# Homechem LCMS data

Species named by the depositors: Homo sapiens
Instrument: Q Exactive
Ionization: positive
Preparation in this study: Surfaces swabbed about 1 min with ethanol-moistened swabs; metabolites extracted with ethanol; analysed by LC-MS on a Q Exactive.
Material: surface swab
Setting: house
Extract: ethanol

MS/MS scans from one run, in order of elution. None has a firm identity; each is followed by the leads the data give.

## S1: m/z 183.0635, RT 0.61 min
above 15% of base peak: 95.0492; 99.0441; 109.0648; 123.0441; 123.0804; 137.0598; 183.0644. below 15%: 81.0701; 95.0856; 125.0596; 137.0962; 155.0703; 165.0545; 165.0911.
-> Low-mass fragments fit 155.0703 C8H11O3+, 125.0596 C7H9O2+, 123.0441 C7H7O2+, 109.0648 C7H9O+, 99.0441 C5H7O2+, 95.0856 C7H11+, 95.0492 C6H7O+, 81.0701 C6H9+.

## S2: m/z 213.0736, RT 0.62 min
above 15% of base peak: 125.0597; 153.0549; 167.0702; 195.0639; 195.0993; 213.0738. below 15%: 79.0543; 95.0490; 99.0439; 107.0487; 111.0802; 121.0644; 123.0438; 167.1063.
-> Neutral losses: H2O to 195.0639. Low-mass fragments fit 99.0439 C5H7O2+, 95.0490 C6H7O+.

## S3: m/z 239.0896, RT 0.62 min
above 15% of base peak: 89.0598 [C4H9O2+ loss of C6H7NaO3]; 239.0889 [C10H16NaO5+ (precursor)]. below 15%: 87.0442 [C4H7O2+ loss of C6H9NaO3]; 109.0647 [C7H9O+ loss of C3H7NaO4]; 111.0803 [C7H11O+ loss of C3H5NaO4]; 123.0802; 133.0860 [C6H13O3+ loss of C4H3NaO2]; 137.0592 [C8H9O2+ loss of C2H7NaO3]; 175.0749; 179.1058; 181.0472 [C7H10NaO4+ loss of C3H6O]; 193.0852; 221.0789 [C10H14NaO4+ loss of H2O]; 221.1349.
-> Ion C10H16NaO5+, likely [M+Na]+ of C10H16O5; structure open. This scan alone may not settle the call.
